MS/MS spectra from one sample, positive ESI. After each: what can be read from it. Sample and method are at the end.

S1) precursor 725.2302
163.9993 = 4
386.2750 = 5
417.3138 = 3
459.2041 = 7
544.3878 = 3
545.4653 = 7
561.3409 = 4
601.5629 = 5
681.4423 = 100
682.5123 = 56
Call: Best ion formula, uncertain: C33H41O18+. This scan alone may not settle the call. Some main peaks are unassigned, so the spectrum may be mixed. Eluted at 21.6 min.

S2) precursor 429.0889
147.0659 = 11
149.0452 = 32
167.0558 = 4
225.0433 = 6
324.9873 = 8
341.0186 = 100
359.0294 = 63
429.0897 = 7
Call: Reads as siloxane background ion. Eluted at 21.6 min.

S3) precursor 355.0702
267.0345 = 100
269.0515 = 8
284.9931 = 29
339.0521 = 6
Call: Reads as siloxane background ion. This scan alone may not settle the call. Eluted at 21.6 min.

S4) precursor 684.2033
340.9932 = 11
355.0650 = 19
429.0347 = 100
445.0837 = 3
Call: Reads as siloxane background ion. This scan alone may not settle the call. Eluted at 21.7 min.

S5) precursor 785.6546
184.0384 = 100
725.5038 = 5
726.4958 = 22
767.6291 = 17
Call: Best ion formula, uncertain: C45H90N2O6P+. This scan alone may not settle the call. Eluted at 21.9 min.

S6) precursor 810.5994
146.9821 = 100 C2H5NaO4P+
184.0737 = 4
467.2543 = 7 C23H41NaO6P+
605.5518 = 55 C39H73O4+
627.5339 = 76
751.5271 = 20 C41H77NaO8P+ (loss of C3H9N)
810.6007 = 8 C44H86NNaO8P+ precursor
Call: Composition C44H86NNaO8P+; not identified further. This scan alone may not settle the call. Eluted at 21.9 min.

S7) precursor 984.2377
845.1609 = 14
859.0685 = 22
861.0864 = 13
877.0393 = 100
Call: Reads as siloxane background ion. This scan alone may not settle the call. Eluted at 21.9 min.

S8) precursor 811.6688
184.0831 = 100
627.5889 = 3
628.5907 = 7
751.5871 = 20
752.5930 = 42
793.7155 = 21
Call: Best ion formula, uncertain: C47H92N2O6P+. This scan alone may not settle the call. Eluted at 22.0 min.

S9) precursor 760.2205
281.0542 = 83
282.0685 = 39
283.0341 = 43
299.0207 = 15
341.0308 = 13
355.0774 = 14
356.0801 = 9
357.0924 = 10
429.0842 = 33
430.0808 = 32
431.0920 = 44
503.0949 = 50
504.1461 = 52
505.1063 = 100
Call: Reads as siloxane background ion. This scan alone may not settle the call. Eluted at 22.6 min.

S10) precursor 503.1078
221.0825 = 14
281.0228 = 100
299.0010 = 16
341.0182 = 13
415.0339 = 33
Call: Reads as siloxane background ion. This scan alone may not settle the call. Eluted at 22.7 min.

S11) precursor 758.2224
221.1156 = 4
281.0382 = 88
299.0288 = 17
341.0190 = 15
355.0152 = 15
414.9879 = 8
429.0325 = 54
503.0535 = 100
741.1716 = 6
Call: Reads as siloxane background ion. This scan alone may not settle the call. Eluted at 22.7 min.

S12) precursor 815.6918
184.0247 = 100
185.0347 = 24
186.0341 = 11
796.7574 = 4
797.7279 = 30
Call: Best ion formula, uncertain: C47H94N2O6P+. The selected precursor is its M+2 isotope peak. Eluted at 23.1 min.

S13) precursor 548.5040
107.0492 = 100 C7H7O+
149.0600 = 71 C9H9O2+
163.1121 = 12 C11H15O+
167.0706 = 10 C9H11O3+
205.1234 = 3
219.1760 = 4
Call: Likely Irganox 1076, CCCCCCCCCCCCCCCCCCOC(=O)CCc1cc(C(C)(C)C)c(O)c(C(C)(C)C)c1 or a close isomer (C35H62O3, [M+NH4]+). Eluted at 23.2 min.
Ranked candidates for C35H62O3 [M+NH4]+: Irganox 1076, CCCCCCCCCCCCCCCCCCOC(=O)CCc1cc(C(C)(C)C)c(O)c(C(C)(C)C)c1: 81%; something else: 19%

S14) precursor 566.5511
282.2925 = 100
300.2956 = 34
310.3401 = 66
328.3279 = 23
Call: Best ion formula, uncertain: C36H72NO3+. Some main peaks are unassigned, so the spectrum may be mixed. Eluted at 23.4 min.

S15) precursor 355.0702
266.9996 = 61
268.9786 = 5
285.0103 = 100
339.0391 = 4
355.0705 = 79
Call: Reads as siloxane background ion. Eluted at 23.4 min.

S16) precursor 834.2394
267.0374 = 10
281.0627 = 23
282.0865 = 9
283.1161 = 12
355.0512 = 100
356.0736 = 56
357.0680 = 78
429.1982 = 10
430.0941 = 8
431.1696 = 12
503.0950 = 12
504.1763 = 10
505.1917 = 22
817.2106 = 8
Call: Reads as siloxane background ion. This scan alone may not settle the call. Eluted at 23.5 min.

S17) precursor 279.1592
149.0235 = 100 C8H5O3+
Call: C16H23O4+; most likely C16H22O4 as [M+H]+. No structure assigned. Eluted at 23.6 min.
Ranked candidates for C16H22O4 [M+H]+: Dibutyl phthalate, CCCCOC(=O)c1ccccc1C(=O)OCCCC: 30%; Diisobutyl phthalate, CC(C)COC(=O)c1ccccc1C(=O)OCC(C)C: 6%; Octyl hydrogen phthalate, CCCCCCCCOC(=O)c1ccccc1C(=O)O: 5%; something else: 59%

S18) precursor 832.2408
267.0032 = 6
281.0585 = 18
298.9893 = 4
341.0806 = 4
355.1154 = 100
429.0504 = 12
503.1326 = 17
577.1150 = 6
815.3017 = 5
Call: Reads as siloxane background ion. This scan alone may not settle the call. Eluted at 23.7 min.

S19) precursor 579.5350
95.0855 = 61 C7H11+
97.1011 = 24 C7H13+
109.1013 = 44 C8H13+
111.1169 = 11 C8H15+
123.1171 = 26 C9H15+
125.1326 = 3 C9H17+
137.1328 = 13 C10H17+
151.1485 = 5 C11H19+
165.1641 = 3 C12H21+
221.2270 = 3 C16H29+
239.2375 = 16 C16H31O+
249.2581 = 3 C18H33+
267.2688 = 10 C18H35O+
579.5363 = 100 C37H71O4+ precursor
Call: Best ion formula, uncertain: C37H71O4+. Eluted at 24.1 min.

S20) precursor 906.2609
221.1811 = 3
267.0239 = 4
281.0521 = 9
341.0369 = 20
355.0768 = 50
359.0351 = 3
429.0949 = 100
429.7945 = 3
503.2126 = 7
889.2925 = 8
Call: Reads as siloxane background ion. This scan alone may not settle the call. Eluted at 24.2 min.

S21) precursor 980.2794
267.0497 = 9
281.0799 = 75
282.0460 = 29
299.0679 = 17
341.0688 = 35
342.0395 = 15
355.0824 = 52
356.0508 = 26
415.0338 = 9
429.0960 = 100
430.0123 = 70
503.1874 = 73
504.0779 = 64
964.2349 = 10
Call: Reads as siloxane background ion. This scan alone may not settle the call. Eluted at 24.5 min.

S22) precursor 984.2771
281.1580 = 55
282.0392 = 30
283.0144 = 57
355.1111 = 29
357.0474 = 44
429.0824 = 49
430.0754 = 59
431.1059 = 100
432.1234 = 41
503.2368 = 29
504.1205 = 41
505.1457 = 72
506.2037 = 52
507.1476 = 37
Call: Reads as siloxane background ion. This scan alone may not settle the call. Eluted at 24.7 min.

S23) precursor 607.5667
95.0856 = 64 C7H11+
96.0889 = 4
97.1012 = 31 C7H13+
109.1014 = 47 C8H13+
110.1047 = 4
111.1170 = 18 C8H15+
123.1172 = 30 C9H15+
125.1328 = 4 C9H17+
137.1330 = 15 C10H17+
151.1486 = 6 C11H19+
249.2586 = 8 C18H33+
267.2691 = 21 C18H35O+
268.2726 = 4
607.5684 = 100 C39H75O4+ precursor
Call: Composition C39H75O4+; not identified further. Class: Glycerolipids. Eluted at 24.9 min.

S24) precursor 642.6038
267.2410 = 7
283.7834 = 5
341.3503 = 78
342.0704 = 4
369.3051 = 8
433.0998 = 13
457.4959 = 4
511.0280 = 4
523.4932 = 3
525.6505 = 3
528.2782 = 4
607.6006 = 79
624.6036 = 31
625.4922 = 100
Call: Best ion formula, uncertain: C39H80NO5+. Eluted at 24.9 min.

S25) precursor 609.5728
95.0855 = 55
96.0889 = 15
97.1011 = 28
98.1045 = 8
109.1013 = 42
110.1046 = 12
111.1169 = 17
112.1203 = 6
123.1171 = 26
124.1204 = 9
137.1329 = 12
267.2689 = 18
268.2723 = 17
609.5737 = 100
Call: Best ion formula, uncertain: C39H75O4+. The selected precursor is its M+2 isotope peak. Eluted at 24.9 min.

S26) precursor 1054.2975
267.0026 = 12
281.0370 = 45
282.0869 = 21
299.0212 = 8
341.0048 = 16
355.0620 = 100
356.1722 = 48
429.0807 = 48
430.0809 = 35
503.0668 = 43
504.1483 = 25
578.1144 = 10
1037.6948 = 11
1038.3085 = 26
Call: Reads as siloxane background ion. This scan alone may not settle the call. Eluted at 25.1 min.

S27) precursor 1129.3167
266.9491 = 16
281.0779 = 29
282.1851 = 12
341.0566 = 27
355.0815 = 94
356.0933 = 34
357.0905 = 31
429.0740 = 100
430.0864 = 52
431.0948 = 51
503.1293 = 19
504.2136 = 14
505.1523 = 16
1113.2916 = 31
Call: Reads as siloxane background ion. This scan alone may not settle the call. Eluted at 25.4 min.

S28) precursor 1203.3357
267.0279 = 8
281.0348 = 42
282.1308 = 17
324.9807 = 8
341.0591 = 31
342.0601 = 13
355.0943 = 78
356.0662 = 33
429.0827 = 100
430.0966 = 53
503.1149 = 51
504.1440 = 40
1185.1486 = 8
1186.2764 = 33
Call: Reads as siloxane background ion. This scan alone may not settle the call. Eluted at 25.7 min.

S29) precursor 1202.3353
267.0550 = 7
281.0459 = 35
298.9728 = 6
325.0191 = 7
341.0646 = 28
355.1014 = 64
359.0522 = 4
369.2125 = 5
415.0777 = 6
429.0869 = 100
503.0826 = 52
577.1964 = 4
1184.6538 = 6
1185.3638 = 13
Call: Reads as siloxane background ion. This scan alone may not settle the call. Eluted at 25.7 min.

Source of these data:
Source: Homo sapiens
Acquired on: LTQ Velos ETD
This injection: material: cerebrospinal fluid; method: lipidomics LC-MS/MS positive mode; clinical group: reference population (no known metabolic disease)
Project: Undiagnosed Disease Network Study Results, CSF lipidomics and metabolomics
